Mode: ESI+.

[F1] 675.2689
peak 301.1184 1.00 [C16H17N2O4+]
peak 259.1078 0.38 [C14H15N2O3+]
peak 204.0661 0.26 [C11H10NO3+]
peak 472.1536 0.05
peak 319.1283 0.05 [C16H19N2O5+]
peak 416.1098 0.04
peak 172.0385 0.04
peak 81.9176 0.03
Annotation: Ion formula probably C35H39N4O10+. A better scan would help confirm this. Estimated probability 0.59. tR 3.4 min.

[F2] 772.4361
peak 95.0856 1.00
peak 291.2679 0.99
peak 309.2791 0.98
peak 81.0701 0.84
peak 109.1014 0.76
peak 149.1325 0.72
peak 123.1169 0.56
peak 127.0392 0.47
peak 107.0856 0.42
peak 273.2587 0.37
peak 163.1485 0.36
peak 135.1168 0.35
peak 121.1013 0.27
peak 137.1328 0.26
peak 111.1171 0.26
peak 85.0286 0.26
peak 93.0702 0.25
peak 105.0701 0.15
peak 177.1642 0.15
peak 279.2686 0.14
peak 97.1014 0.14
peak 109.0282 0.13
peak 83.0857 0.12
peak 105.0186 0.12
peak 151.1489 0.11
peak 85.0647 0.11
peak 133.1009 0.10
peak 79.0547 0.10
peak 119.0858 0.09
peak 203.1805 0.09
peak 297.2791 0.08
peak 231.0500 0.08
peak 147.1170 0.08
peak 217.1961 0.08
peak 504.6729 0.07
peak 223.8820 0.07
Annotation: Fragments with one fitting formula: 163.1485 C12H19+, 151.1489 C11H19+, 149.1325 C11H17+, 147.1170 C11H15+, 137.1328 C10H17+, 135.1168 C10H15+, 133.1009 C10H13+, 127.0392 C6H7O3+, 123.1169 C9H15+, 121.1013 C9H13+, 119.0858 C9H11+, 111.1171 C8H15+, 109.1014 C8H13+, 107.0856 C8H11+, 105.0701 C8H9+, 105.0186 C3H5O4+, 97.1014 C7H13+, 95.0856 C7H11+, 93.0702 C7H9+, 85.0647 C5H9O+, 85.0286 C4H5O2+, 83.0857 C6H11+, 81.0701 C6H9+, 79.0547 C6H7+. tR 3.5 min.

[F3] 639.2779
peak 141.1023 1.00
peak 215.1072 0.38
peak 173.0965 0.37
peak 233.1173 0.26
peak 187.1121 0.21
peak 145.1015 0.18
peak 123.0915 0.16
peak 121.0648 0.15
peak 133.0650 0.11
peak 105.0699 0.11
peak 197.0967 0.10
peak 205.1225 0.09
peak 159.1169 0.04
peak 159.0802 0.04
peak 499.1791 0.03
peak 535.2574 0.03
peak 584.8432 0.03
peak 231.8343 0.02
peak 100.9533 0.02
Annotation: Fragments with one fitting formula: 145.1015 C11H13+, 141.1023 C7H13N2O+, 123.0915 C7H11N2+, 121.0648 C8H9O+, 105.0699 C8H9+. tR 3.5 min.

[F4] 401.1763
peak 401.1778 1.00 [precursor]
peak 357.1887 0.23 [C16H30NaO7+]
peak 313.1624 0.14 [C14H26NaO6+]
peak 229.8110 0.02
peak 135.0965 0.02
peak 186.8753 0.02
Annotation: Ion C17H30NaO9+, likely [M+Na]+ of C17H30O9; structure open. Another ion of the same compound would help confirm this. Estimated probability 0.76. tR 3.6 min.

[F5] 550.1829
peak 385.1032 1.00 [C19H17N2O7+]
peak 339.0980 0.65 [C18H15N2O5+]
peak 178.0500 0.42 [C9H8NO3+]
peak 367.0923 0.26 [C19H15N2O6+]
peak 349.0816 0.24 [C19H13N2O5+]
peak 307.0710 0.15 [C17H11N2O4+]
peak 323.1048 0.11 [C21H13N3O+•]
peak 293.0922 0.10 [C17H13N2O3+]
peak 188.0345 0.09 [C10H6NO3+]
peak 295.1069 0.09 [C17H15N2O3+]
peak 299.1030 0.08 [C16H15N2O4+]
peak 321.0862 0.08 [C18H13N2O4+]
peak 331.1307 0.08
peak 206.0444 0.07 [C10H8NO4+]
peak 184.0736 0.07
peak 136.0756 0.07 [C8H10NO+]
peak 313.1180 0.07 [C17H17N2O4+]
peak 94.0653 0.07 [C6H8N+]
peak 294.1006 0.06
peak 104.1070 0.06 [C5H14NO+]
peak 281.0918 0.05 [C16H13N2O3+]
peak 134.0602 0.03
peak 341.1133 0.03
peak 265.0978 0.02
Annotation: Ion C28H28N3O9+, likely [M+H]+ of C28H27N3O9; structure open. Estimated probability 0.79. tR 3.7 min.

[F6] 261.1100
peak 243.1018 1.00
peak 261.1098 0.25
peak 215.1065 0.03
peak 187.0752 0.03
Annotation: The ion is C13H18NaO4+. Another ion of the same compound would help confirm this. tR 3.8 min.

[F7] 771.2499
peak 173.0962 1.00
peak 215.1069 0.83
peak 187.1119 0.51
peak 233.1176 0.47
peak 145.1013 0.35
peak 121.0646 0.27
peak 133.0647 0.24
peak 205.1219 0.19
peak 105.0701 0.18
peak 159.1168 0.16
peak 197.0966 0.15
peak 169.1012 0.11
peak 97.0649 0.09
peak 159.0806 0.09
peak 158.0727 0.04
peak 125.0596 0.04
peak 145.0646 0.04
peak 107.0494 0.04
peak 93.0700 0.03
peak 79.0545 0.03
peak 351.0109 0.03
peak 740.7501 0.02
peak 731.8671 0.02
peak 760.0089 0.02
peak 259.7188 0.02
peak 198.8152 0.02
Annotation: Fragments with one fitting formula: 169.1012 C13H13+, 159.1168 C12H15+, 145.1013 C11H13+, 105.0701 C8H9+, 97.0649 C6H9O+. tR 3.8 min.

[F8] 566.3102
peak 184.0734 1.00 [C5H15NO4P+]
peak 104.1070 0.93 [C5H14NO+]
peak 566.3090 0.24 [precursor]
peak 86.0966 0.21 [C5H12N+]
peak 125.0000 0.08 [C2H6O4P+]
peak 548.2998 0.05 [C26H47NO9P+]
Annotation: Ion formula probably C26H49NO10P+. Estimated probability 0.63. tR 3.9 min.

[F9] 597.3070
peak 337.2737 1.00 [C21H37O3+]
peak 81.0701 0.16 [C6H9+]
peak 95.0853 0.16 [C7H11+]
peak 121.1014 0.09 [C9H13+]
peak 109.1012 0.08 [C8H13+]
peak 262.2251 0.08
peak 93.0700 0.05 [C7H9+]
peak 83.0856 0.05 [C6H11+]
peak 107.0856 0.04 [C8H11+]
peak 119.0852 0.04
peak 97.1013 0.03
peak 261.2233 0.03
peak 123.1163 0.03
peak 135.1169 0.03
peak 167.1062 0.02
peak 375.1955 0.02
Annotation: Tentatively the lipid LPI 18:2 (C27H49O12P, [M+H]+). Estimated probability 0.65. tR 4.8 min.

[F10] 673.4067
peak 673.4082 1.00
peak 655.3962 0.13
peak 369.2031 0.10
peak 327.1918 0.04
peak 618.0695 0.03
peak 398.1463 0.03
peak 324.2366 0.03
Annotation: Mass differences fit H2O to 655.3962. tR 4.9 min.

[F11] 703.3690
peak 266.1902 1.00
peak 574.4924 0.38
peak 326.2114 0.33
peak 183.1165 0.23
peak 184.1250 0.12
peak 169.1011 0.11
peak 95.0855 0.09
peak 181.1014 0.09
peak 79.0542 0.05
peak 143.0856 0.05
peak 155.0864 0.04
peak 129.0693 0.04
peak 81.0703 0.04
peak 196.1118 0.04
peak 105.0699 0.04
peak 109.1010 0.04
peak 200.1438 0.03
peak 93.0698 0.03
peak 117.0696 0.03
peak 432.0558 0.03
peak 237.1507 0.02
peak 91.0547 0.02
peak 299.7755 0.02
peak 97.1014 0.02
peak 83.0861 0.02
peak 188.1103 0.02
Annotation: Fragments with one fitting formula: 169.1011 C13H13+, 95.0855 C7H11+, 79.0542 C6H7+. tR 4.9 min.

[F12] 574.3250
peak 313.2735 1.00 [C19H37O3+]
peak 239.2371 0.25 [C16H31O+]
peak 95.0856 0.17 [C7H11+]
peak 331.2847 0.11 [C19H39O4+]
peak 109.1011 0.10 [C8H13+]
peak 85.1013 0.09 [C6H13+]
peak 83.0857 0.09 [C6H11+]
peak 81.0702 0.08 [C6H9+]
peak 257.2474 0.06 [C16H33O2+]
peak 97.1012 0.05 [C7H13+]
peak 123.1170 0.05 [C9H15+]
peak 137.1324 0.03
peak 125.1321 0.02
Annotation: Tentatively the lipid SQMG 16:0 (C25H48O11S, [M+NH4]+). Estimated probability 0.59. tR 5.1 min.

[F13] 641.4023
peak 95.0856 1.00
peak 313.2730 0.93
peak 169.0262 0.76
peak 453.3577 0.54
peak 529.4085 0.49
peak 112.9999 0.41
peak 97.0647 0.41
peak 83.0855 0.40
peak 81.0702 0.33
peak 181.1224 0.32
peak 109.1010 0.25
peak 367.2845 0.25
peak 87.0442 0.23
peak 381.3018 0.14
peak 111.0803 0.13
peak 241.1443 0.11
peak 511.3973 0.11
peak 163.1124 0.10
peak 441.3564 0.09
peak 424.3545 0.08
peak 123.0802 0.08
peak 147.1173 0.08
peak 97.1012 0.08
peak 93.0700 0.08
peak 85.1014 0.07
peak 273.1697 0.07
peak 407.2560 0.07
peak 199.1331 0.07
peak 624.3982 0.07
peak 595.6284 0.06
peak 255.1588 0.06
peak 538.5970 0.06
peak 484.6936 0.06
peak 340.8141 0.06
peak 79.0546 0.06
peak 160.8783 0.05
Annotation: Ranked ion formulas (unconfirmed): C31H62O11P+ (97% of fragment height); C36H58NaO8+ (100% of fragment height). Fragments with one fitting formula: 163.1124 C11H15O+, 147.1173 C11H15+, 109.1010 C8H13+, 97.1012 C7H13+, 97.0647 C6H9O+, 95.0856 C7H11+, 93.0700 C7H9+, 87.0442 C4H7O2+, 85.1014 C6H13+, 83.0855 C6H11+, 81.0702 C6H9+, 79.0546 C6H7+. tR 5.5 min.

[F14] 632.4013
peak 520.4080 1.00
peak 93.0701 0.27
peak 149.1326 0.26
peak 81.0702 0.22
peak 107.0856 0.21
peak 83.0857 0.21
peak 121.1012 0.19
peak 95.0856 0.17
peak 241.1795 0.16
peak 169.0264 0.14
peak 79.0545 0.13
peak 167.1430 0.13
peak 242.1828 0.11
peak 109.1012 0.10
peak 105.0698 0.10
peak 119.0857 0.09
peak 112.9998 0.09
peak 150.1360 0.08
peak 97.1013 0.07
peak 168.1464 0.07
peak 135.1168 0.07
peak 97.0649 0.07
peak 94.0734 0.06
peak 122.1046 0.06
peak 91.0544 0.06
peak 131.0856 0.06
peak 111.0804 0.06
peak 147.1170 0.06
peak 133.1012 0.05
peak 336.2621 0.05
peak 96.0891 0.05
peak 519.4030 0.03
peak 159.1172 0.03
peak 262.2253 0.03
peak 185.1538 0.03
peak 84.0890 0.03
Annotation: Fragments with one fitting formula: 167.1430 C11H19O+, 149.1326 C11H17+, 147.1170 C11H15+, 135.1168 C10H15+, 133.1012 C10H13+, 131.0856 C10H11+, 121.1012 C9H13+, 119.0857 C9H11+, 111.0804 C7H11O+, 109.1012 C8H13+, 107.0856 C8H11+, 105.0698 C8H9+, 97.1013 C7H13+, 97.0649 C6H9O+, 95.0856 C7H11+, 93.0701 C7H9+, 91.0544 C7H7+, 83.0857 C6H11+, 81.0702 C6H9+, 79.0545 C6H7+. tR 5.6 min.

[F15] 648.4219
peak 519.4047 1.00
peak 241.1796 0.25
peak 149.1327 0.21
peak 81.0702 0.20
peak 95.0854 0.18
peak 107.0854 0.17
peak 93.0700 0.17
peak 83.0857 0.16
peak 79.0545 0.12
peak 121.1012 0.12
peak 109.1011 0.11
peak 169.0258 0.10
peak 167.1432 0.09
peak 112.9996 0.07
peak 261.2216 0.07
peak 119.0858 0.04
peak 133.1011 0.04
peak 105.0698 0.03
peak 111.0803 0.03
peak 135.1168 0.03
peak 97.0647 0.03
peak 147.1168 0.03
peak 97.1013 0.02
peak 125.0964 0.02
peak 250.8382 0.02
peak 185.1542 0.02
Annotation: Ranked ion formulas (unconfirmed): C33H63NO9P+ (100% of fragment height). Fragments with one fitting formula: 167.1432 C11H19O+, 149.1327 C11H17+, 121.1012 C9H13+, 109.1011 C8H13+, 107.0854 C8H11+, 95.0854 C7H11+, 93.0700 C7H9+, 83.0857 C6H11+, 81.0702 C6H9+, 79.0545 C6H7+. tR 5.6 min.

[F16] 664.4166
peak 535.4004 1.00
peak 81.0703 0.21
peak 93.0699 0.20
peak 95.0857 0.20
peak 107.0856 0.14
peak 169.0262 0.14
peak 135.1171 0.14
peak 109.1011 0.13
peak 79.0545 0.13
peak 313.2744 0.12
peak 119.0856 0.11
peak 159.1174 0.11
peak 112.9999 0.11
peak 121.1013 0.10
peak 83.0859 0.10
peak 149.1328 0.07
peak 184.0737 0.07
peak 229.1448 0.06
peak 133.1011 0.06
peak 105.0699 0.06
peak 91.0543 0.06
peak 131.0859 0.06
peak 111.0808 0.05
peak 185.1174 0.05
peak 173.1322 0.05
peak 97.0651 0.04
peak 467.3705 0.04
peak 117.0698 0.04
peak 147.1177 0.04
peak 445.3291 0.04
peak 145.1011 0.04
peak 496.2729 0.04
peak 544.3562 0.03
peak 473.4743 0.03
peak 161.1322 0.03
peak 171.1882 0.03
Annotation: Ranked ion formulas (unconfirmed): C33H63NO10P+ (97% of fragment height). Fragments with one fitting formula: 159.1174 C12H15+, 149.1328 C11H17+, 135.1171 C10H15+, 133.1011 C10H13+, 131.0859 C10H11+, 121.1013 C9H13+, 119.0856 C9H11+, 111.0808 C7H11O+, 109.1011 C8H13+, 107.0856 C8H11+, 105.0699 C8H9+, 95.0857 C7H11+, 93.0699 C7H9+, 91.0543 C7H7+, 83.0859 C6H11+, 81.0703 C6H9+, 79.0545 C6H7+. tR 5.6 min.

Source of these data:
Source: Cucumis melo
Acquired on: Q Exactive
Study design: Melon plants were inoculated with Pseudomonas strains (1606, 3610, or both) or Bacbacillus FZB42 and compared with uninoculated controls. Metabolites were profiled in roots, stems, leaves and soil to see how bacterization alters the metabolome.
Sample: material: leaf 4; treatment: uninoculated control
Title: bacterized plants
Tags: Bacterized plants
